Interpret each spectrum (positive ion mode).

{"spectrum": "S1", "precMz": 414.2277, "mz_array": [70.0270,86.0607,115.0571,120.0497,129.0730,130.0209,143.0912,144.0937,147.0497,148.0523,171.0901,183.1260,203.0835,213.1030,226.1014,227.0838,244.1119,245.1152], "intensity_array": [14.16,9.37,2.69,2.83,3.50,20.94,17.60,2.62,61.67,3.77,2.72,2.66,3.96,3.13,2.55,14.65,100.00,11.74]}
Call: Likely magnesium adduct ion: MgC18H36N3O4S+. Retention time: 67 s.

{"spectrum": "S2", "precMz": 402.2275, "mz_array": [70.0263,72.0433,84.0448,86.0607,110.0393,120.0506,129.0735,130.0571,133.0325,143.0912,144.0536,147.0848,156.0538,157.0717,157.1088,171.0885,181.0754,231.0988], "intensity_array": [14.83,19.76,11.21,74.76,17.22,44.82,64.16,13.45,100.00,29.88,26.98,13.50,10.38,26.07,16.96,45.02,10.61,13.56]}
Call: Fragments with one fitting formula: 157.1088 C6H13N4O+, 84.0448 C4H6NO+. Retention time: 80 s.

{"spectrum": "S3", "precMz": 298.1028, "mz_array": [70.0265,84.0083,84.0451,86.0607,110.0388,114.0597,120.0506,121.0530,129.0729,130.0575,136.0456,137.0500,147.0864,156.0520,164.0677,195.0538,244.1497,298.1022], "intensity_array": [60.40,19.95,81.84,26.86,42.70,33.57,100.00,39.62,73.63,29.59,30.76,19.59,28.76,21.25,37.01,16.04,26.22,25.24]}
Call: Fragments with one fitting formula: 84.0083 C3H2NO2+. Retention time: 81 s.

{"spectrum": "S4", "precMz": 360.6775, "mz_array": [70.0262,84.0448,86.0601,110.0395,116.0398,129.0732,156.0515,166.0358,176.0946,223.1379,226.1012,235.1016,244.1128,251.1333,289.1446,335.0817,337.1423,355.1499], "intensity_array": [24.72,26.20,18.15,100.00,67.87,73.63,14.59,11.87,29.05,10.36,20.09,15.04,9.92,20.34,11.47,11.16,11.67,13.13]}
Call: Fragments with one fitting formula: 86.0601 C4H8NO+, 84.0448 C4H6NO+. Commonly read as 84.0448 (glutamate or glutamine fragment), though other structures fit. Retention time: 84 s.

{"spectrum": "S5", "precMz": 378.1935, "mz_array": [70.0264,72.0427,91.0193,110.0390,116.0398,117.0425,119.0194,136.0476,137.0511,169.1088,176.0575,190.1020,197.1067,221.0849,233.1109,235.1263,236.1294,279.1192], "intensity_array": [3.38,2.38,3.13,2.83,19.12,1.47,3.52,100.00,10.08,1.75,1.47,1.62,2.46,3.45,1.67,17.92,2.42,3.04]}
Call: Likely magnesium adduct ion: MgC11H31N4O7Na+. Retention time: 100 s.

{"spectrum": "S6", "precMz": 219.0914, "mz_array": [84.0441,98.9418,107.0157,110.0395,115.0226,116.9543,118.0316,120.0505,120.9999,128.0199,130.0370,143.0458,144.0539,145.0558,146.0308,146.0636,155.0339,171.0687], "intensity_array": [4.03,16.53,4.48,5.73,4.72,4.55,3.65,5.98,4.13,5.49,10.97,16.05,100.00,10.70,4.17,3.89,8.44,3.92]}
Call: Reads as inorganic or metal-containing ion. This scan alone may not settle the call. Retention time: 102 s.

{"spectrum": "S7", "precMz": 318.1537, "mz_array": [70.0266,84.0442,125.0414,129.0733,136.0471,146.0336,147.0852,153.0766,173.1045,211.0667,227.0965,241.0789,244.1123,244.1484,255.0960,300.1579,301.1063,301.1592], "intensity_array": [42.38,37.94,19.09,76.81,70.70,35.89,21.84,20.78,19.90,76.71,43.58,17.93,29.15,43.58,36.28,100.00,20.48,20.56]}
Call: Fragments with one fitting formula: 153.0766 C6H9N4O+, 84.0442 C4H6NO+. Commonly read as 84.0442 (glutamate or glutamine fragment), though other structures fit. Retention time: 103 s.

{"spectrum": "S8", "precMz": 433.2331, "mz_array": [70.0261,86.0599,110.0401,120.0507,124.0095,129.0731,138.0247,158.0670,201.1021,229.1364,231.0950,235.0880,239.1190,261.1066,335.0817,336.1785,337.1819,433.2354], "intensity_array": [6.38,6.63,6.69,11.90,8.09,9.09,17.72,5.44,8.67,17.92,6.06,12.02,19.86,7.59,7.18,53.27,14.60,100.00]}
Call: Fragments with one fitting formula: 86.0599 C4H8NO+. Retention time: 104 s.

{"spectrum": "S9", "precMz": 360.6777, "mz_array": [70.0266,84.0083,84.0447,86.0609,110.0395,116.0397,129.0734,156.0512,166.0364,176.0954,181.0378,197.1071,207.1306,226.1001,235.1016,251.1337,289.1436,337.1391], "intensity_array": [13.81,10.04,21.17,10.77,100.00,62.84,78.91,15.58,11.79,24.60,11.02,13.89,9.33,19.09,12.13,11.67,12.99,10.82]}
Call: Fragments with one fitting formula: 84.0447 C4H6NO+, 84.0083 C3H2NO2+. Commonly read as 84.0447 (glutamate or glutamine fragment), though other structures fit. Retention time: 104 s.

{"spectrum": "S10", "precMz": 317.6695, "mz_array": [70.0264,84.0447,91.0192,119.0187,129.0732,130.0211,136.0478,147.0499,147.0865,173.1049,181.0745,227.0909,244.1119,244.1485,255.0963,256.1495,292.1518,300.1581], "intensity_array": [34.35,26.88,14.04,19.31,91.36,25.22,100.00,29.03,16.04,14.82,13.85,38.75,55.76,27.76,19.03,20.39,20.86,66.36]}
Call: Fragments with one fitting formula: 84.0447 C4H6NO+. Commonly read as 84.0447 (glutamate or glutamine fragment), though other structures fit. Retention time: 116 s.

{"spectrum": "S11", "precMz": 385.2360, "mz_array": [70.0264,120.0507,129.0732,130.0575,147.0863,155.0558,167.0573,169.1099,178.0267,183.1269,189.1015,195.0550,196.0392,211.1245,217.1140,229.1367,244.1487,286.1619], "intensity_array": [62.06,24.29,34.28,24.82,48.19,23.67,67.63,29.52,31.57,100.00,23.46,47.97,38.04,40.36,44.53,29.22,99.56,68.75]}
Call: No annotation. Retention time: 132 s.

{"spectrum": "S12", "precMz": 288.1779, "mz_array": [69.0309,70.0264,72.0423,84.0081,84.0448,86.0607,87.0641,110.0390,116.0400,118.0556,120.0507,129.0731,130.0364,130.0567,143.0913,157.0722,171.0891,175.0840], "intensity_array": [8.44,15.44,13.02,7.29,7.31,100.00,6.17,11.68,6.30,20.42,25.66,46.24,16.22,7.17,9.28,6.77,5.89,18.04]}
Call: Likely magnesium adduct ion: MgC11H26N3O4+. Retention time: 136 s.

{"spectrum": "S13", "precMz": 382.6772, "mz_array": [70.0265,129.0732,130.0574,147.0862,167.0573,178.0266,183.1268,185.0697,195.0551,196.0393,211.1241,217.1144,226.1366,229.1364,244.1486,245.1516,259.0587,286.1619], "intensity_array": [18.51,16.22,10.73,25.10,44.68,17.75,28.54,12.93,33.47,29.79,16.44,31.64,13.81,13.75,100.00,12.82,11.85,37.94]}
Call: Not annotated. Retention time: 137 s.

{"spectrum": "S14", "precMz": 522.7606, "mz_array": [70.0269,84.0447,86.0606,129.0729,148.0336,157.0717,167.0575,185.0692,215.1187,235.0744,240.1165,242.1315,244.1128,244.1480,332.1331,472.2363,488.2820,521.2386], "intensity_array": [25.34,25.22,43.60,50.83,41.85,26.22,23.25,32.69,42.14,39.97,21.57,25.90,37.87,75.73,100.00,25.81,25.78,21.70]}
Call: Fragments with one fitting formula: 86.0606 C4H8NO+, 84.0447 C4H6NO+. Commonly read as 84.0447 (glutamate or glutamine fragment), though other structures fit. Retention time: 137 s.

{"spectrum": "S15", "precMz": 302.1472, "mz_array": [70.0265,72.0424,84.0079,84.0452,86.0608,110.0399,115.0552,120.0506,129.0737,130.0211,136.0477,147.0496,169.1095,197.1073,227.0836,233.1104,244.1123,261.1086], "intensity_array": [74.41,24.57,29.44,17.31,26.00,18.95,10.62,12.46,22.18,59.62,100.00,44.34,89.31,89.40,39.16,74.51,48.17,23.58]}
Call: Fragments with one fitting formula: 84.0079 C3H2NO2+. Retention time: 147 s.

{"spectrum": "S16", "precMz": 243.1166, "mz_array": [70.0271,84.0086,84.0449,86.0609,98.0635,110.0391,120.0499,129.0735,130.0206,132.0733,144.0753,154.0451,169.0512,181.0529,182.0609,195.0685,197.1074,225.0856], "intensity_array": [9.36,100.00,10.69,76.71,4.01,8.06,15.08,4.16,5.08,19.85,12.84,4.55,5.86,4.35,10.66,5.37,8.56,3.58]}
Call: Fragments with one fitting formula: 84.0449 C4H6NO+, 84.0086 C3H2NO2+. Retention time: 150 s.

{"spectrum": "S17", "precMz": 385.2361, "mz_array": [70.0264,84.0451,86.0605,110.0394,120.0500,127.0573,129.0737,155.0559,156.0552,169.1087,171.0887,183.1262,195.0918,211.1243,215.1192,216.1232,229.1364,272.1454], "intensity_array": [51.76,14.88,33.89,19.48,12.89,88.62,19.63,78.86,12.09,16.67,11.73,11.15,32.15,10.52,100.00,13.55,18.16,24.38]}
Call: Fragments with one fitting formula: 169.1087 C7H13N4O+, 156.0552 C9H6N3+, 86.0605 C4H8NO+. Retention time: 157 s.

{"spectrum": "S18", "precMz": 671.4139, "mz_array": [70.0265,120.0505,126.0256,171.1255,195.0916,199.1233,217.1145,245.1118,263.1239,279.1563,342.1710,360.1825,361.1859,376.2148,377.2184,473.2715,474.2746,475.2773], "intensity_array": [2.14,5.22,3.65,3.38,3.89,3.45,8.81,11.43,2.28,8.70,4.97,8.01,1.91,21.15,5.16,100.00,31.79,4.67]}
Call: Tentative composition C35H55N6O7+. This spectrum alone may not be enough to confirm it. Retention time: 202 s.
Assigned peaks: 473.2715 = C20H37N6O7+; 376.2148 = C24H28N2O2+•; 360.1825 = C21H22N5O+; 279.1563 = C12H19N6O2+; 245.1118 = C8H15N5O4+•

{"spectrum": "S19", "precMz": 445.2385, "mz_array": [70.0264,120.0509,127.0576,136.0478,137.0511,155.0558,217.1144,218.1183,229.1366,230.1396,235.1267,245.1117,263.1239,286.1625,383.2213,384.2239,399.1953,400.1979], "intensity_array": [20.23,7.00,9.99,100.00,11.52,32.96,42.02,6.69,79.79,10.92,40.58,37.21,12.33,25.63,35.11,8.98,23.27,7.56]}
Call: Likely magnesium adduct ion: MgC17H38N2O8Na+. Retention time: 205 s.

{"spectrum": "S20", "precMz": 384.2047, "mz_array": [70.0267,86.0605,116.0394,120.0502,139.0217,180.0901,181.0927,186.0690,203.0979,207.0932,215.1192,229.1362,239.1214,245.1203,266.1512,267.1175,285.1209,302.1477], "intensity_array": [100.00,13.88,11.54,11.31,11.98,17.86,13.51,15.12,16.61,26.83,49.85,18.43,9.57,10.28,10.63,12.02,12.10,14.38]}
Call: Fragments with one fitting formula: 86.0605 C4H8NO+. Retention time: 210 s.

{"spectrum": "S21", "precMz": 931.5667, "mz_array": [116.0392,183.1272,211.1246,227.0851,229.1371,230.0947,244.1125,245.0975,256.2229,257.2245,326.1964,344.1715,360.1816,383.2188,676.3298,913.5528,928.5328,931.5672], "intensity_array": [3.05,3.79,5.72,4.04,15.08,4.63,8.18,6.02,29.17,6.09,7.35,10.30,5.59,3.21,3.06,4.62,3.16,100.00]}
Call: Mass differences fit H2O to 913.5528. Retention time: 232 s.

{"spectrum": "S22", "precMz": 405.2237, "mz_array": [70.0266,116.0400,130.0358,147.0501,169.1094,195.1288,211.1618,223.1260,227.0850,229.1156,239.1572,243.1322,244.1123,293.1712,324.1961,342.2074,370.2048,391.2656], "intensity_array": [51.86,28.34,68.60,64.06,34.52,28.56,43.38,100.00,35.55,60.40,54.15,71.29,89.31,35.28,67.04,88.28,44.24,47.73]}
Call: No confident match or formula. Retention time: 233 s.

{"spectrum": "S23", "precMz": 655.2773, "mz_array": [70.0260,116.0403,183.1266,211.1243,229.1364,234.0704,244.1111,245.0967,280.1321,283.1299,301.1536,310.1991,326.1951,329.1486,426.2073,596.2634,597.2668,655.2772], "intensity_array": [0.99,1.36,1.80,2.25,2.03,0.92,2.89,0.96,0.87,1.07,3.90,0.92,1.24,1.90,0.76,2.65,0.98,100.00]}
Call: Not annotated. Retention time: 247 s.

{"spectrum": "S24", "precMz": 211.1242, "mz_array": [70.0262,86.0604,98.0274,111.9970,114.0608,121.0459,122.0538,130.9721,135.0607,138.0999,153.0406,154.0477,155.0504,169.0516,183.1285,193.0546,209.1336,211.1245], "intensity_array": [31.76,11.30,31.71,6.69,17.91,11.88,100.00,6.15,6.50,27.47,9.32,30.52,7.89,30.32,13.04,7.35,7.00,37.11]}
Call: Mass differences fit CO to 183.1285. Retention time: 256 s.

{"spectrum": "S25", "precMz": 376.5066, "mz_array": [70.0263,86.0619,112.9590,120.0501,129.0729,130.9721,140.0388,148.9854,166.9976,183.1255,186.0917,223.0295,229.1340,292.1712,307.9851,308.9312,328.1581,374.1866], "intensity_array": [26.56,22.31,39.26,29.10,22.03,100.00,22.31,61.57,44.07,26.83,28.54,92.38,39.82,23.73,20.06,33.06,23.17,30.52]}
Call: Reads as inorganic or metal-containing ion. This scan alone may not settle the call. Retention time: 266 s.

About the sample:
Source: Staphylococcus sp.
Mass spectrometer: impact HD
Study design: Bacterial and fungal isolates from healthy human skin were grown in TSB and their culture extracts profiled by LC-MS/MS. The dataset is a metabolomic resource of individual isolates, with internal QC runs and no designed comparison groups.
Material: culture extract of skin isolate
Extract: SPE HLB, 100% MeOH elution
Medium: TSB
Setting: human skin isolate
Dataset: Human Skin Microbiome Isolates
Repository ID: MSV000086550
